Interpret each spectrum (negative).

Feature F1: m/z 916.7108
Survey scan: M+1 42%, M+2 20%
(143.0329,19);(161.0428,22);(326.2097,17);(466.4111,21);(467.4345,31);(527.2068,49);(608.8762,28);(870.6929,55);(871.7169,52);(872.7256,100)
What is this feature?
Composition C51H98NO12-; not identified further. Retention 345 s. Energy setting: 20.

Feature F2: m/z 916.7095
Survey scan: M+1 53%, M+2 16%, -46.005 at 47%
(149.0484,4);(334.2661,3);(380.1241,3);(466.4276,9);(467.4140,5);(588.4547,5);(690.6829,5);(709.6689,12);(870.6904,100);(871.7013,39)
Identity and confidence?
Composition C51H98NO12-; not identified further. A better scan would help confirm this. Retention 346 s. Energy setting: 20.

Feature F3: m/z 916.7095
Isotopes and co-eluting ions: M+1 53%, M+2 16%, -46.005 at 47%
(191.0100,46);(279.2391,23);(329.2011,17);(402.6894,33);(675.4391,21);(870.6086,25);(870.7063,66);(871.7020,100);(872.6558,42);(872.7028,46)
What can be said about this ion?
Ion formula probably C51H98NO12-. Much of the strong signal is not assigned to this ion. Retention 346 s. Energy setting: 20.

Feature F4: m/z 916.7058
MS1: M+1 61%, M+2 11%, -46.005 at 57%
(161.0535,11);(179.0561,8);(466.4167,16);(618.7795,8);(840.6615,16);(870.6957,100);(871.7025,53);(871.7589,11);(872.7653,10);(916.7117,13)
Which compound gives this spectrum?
Ion formula probably C51H98NO12-. A better scan would help confirm this. Retention 346 s. Energy setting: 20.

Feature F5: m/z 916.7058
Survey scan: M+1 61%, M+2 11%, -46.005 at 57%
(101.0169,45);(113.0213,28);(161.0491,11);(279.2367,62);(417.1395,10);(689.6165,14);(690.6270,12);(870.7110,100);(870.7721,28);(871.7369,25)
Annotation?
Fragment formulas: 690.6270 C40H84NO7-, 417.1395 C18H25O11-. Ion formula probably C51H98NO12-. Much of the strong signal is not assigned to this ion. Retention 346 s. Energy setting: 20.

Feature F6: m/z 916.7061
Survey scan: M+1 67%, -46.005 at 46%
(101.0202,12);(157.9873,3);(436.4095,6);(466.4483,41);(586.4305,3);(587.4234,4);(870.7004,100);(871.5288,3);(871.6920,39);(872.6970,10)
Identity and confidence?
Fragments: 871.6920 C50H95O11-, 870.7004 C50H96NO10-. Ion formula probably C51H98NO12-. Retention 347 s. Energy setting: 20.

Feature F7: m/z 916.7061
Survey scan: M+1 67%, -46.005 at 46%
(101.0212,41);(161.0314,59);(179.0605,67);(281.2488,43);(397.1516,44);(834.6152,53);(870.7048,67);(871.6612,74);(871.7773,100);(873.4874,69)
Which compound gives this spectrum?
Ion formula probably C51H98NO12-. A better scan would help confirm this. Retention 347 s. Energy setting: 20.

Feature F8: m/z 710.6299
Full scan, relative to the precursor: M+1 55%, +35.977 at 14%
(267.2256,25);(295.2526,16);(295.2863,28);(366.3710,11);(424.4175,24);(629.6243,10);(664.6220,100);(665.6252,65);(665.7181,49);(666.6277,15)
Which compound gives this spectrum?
Main product ions: 664.6220 C42H82NO4-, 424.4175 C27H54NO2-. Composition C43H84NO6-; not identified further. Retention 354 s. Energy setting: 20.

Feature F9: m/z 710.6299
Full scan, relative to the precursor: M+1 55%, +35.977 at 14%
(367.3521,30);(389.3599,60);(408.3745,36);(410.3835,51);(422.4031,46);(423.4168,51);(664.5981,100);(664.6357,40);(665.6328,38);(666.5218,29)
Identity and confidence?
Composition C43H84NO6-; not identified further. A better scan would help confirm this. Retention 354 s. Energy setting: 20.

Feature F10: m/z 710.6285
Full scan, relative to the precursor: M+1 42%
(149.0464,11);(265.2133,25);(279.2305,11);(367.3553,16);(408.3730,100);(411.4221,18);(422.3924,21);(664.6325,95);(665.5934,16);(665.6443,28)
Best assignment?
Ion formula probably C43H84NO6-. A better scan would help confirm this. Retention 355 s. Energy setting: 20.

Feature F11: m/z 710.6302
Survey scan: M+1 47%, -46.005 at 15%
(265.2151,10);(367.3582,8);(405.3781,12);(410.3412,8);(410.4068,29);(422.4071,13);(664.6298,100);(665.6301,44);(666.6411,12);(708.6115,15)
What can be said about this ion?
Composition C43H84NO6-; not identified further. A better scan would help confirm this. Retention 355 s. Energy setting: 20.

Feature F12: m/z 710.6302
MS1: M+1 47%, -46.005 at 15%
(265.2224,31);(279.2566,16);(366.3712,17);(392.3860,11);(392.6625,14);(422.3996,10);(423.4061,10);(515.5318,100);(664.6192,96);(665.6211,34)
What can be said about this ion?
Composition C43H84NO6-; not identified further. Retention 355 s. Energy setting: 20.

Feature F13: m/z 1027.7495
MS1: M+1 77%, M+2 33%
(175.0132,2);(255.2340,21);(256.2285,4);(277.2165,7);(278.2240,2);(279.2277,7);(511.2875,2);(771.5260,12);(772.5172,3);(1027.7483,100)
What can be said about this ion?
Peaks explained: 771.5260 C42H75O12-, 511.2875 C34H39O4-, 277.2165 C18H29O2-, 255.2340 C16H31O2-. Ion formula probably C61H103O12-. Retention 356 s. Energy setting: 20.
Structure candidates for C61H104O12 [M-H]-, most likely first: CCC=CCC=CCC=CCCCCCCCC(=O)OCC(COC1OC(C(=O)O)C(O)C(O)C1OC(=O)CCCCCCCC=CCC=CCCCCC)OC(=O)CCCCCCCCCCCCCCC, p=0.14 | CCC=CCC=CCC=CCCCCCCCC(=O)OCC(COC1OC(C(=O)O)C(O)C(O)C1OC(=O)CCCCCCCCCCCCCCC)OC(=O)CCCCCCCC=CCC=CCCCCC, p=0.08 | CCC=CCC=CCC=CCCCCCCCC(=O)OC1C(OCC(COC(=O)CCCCCCCC=CCC=CCCCCC)OC(=O)CCCCCCCCCCCCCCC)OC(C(=O)O)C(O)C1O, p=0.07 | CCC=CCC=CCC=CCC=CCCCCC(=O)OCC(COC1OC(C(=O)O)C(O)C(O)C1OC(=O)CCCCCCCCCCCCCCC)OC(=O)CCCCCCCC=CCCCCCCCC, p=0.05 | CCC=CCC=CCC=CCC=CCC=CCC(=O)OCC(COC1OC(C(=O)O)C(O)C(O)C1OC(=O)CCCCCCCCCCCCCCC)OC(=O)CCCCCCCCCCCCCCCCC, p=0.04 | none of these, p=0.62

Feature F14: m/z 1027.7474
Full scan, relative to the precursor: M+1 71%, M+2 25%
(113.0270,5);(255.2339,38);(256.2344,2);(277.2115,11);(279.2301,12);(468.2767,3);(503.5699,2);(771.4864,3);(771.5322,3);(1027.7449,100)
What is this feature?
Ion formula probably C61H103O12-. A better scan would help confirm this. Retention 356 s. Energy setting: 20.
Structure candidates for C61H104O12 [M-H]-, most likely first: CCC=CCC=CCC=CCCCCCCCC(=O)OCC(COC1OC(C(=O)O)C(O)C(O)C1OC(=O)CCCCCCCC=CCC=CCCCCC)OC(=O)CCCCCCCCCCCCCCC, p=0.09 | CCC=CCC=CCC=CCCCCCCCC(=O)OCC(COC1OC(C(=O)O)C(O)C(O)C1OC(=O)CCCCCCCCCCCCCCC)OC(=O)CCCCCCCC=CCC=CCCCCC, p=0.08 | CCC=CCC=CCC=CCCCCCCCC(=O)OC1C(OCC(COC(=O)CCCCCCCC=CCC=CCCCCC)OC(=O)CCCCCCCCCCCCCCC)OC(C(=O)O)C(O)C1O, p=0.06 | CCC=CCC=CCC=CCC=CCC=CCC(=O)OCC(COC1OC(C(=O)O)C(O)C(O)C1OC(=O)CCCCCCCCCCCCCCC)OC(=O)CCCCCCCCCCCCCCCCC, p=0.03 | none of these, p=0.74

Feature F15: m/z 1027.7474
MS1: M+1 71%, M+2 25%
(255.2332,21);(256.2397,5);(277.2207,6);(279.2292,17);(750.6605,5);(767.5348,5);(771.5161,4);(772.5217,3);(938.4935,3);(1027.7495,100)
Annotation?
Fragment formulas: 767.5348 C43H75O11-, 255.2332 C16H31O2-. C61H103O12-; most likely C61H104O12 as [M-H]-. No structure assigned. Retention 357 s. Energy setting: 20.

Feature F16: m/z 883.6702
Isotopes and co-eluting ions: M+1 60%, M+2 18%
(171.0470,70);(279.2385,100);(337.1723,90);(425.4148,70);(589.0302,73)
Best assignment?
Ion formula probably C54H91O9-. Retention 357 s. Energy setting: 20.

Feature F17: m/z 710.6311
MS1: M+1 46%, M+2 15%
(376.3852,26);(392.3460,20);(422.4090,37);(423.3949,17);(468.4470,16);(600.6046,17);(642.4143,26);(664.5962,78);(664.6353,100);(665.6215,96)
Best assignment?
Ion formula probably C43H84NO6-. A better scan would help confirm this. Retention 358 s. Energy setting: 20.

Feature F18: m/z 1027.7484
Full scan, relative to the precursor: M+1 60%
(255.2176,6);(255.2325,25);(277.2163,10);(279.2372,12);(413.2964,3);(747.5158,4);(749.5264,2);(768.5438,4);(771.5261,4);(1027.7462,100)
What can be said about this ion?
Fragments: 771.5261 C42H75O12-, 277.2163 C18H29O2-, 255.2325 C16H31O2-. Ion formula probably C61H103O12-. Retention 358 s. Energy setting: 20.
Structure candidates for C61H104O12 [M-H]-, most likely first: CCC=CCC=CCC=CCCCCCCCC(=O)OCC(COC1OC(C(=O)O)C(O)C(O)C1OC(=O)CCCCCCCCCCCCCCC)OC(=O)CCCCCCCC=CCC=CCCCCC, p=0.06 | CCC=CCC=CCC=CCCCCCCCC(=O)OCC(COC1OC(C(=O)O)C(O)C(O)C1OC(=O)CCCCCCCC=CCC=CCCCCC)OC(=O)CCCCCCCCCCCCCCC, p=0.05 | none of these, p=0.89

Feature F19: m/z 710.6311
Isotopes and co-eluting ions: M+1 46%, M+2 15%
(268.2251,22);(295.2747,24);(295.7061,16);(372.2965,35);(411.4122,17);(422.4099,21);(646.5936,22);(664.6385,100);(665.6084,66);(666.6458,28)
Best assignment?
Ion formula probably C43H84NO6-. Retention 358 s. Energy setting: 20.

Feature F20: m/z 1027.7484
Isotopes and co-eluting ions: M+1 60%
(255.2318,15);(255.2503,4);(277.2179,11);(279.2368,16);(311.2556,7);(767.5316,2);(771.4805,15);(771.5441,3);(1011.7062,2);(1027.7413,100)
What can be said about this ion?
Assigned ions: 277.2179 C18H29O2-, 255.2318 C16H31O2-. Ion formula probably C61H103O12-. Retention 358 s. Energy setting: 20.

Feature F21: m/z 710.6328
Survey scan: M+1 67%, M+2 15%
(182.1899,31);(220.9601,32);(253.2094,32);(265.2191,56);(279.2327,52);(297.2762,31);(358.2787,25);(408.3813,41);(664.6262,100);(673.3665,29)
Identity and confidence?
Fragment formulas: 664.6262 C42H82NO4-, 279.2327 C18H31O2-, 265.2191 C17H29O2-. Ion formula probably C43H84NO6-. Retention 359 s. Energy setting: 20.

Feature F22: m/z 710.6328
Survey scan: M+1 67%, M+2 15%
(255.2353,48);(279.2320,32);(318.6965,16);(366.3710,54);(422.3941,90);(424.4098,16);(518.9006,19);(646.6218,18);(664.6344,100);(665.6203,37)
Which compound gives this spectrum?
Ion formula probably C43H84NO6-. A better scan would help confirm this. Retention 359 s. Energy setting: 20.

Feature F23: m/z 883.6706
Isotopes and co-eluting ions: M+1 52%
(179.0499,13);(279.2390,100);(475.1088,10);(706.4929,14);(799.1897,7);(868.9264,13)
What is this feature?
Ion formula probably C54H91O9-. Much of the strong signal is not assigned to this ion. Retention 360 s. Energy setting: 20.

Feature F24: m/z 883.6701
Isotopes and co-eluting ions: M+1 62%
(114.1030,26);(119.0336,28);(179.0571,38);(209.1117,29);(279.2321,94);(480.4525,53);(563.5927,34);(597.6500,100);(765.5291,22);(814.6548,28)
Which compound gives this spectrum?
Fragments: 279.2321 C18H31O2-, 179.0571 C6H11O6-. Ion formula probably C54H91O9-. Retention 362 s. Energy setting: 20.

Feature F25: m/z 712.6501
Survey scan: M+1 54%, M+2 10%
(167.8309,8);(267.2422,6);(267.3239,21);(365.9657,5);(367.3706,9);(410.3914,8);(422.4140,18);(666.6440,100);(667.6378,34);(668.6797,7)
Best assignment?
Ion formula probably C43H86NO6-. Retention 366 s. Energy setting: 20.

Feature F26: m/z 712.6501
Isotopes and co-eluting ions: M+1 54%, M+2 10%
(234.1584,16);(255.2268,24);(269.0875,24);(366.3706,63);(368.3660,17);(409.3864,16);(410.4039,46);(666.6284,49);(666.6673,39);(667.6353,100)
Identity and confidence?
Ion formula probably C43H86NO6-. A better scan would help confirm this. Much of the strong signal is not assigned to this ion. Retention 366 s. Energy setting: 20.

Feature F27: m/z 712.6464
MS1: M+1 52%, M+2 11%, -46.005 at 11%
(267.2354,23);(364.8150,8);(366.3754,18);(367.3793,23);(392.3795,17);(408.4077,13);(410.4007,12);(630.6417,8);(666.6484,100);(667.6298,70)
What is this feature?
Composition C43H86NO6-; not identified further. A better scan would help confirm this. Retention 366 s. Energy setting: 20.

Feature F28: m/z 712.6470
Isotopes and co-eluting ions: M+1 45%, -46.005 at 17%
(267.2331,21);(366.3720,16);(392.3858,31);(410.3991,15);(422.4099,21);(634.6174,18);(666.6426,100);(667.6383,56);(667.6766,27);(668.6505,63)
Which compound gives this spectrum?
Fragments: 666.6426 C42H84NO4-, 634.6174 C41H80NO3-, 410.3991 C26H52NO2-, 366.3720 C24H48NO-, 267.2331 C17H31O2-. Composition C43H86NO6-; not identified further. Retention 367 s. Energy setting: 20.

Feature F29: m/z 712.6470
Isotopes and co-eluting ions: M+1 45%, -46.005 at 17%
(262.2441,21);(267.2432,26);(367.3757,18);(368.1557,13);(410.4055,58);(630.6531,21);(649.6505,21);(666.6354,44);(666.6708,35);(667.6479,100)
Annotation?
Ion formula probably C43H86NO6-. Retention 367 s. Energy setting: 20.

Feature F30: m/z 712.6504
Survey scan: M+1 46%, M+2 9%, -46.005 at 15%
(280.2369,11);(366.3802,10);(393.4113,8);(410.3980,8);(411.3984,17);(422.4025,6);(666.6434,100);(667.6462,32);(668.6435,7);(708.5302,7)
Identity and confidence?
Fragments: 666.6434 C42H84NO4-, 422.4025 C27H52NO2-, 410.3980 C26H52NO2-, 393.4113 C27H53O-. Ion formula probably C43H86NO6-. Class: Sphingolipids. Retention 367 s. Energy setting: 20.

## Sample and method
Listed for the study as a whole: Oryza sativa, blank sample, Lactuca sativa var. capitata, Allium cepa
Mass spectrometer: Waters Xevo G2 Q-Tof
This injection: tissue: spike inflorescence; organism: Zingiber mioga
Study: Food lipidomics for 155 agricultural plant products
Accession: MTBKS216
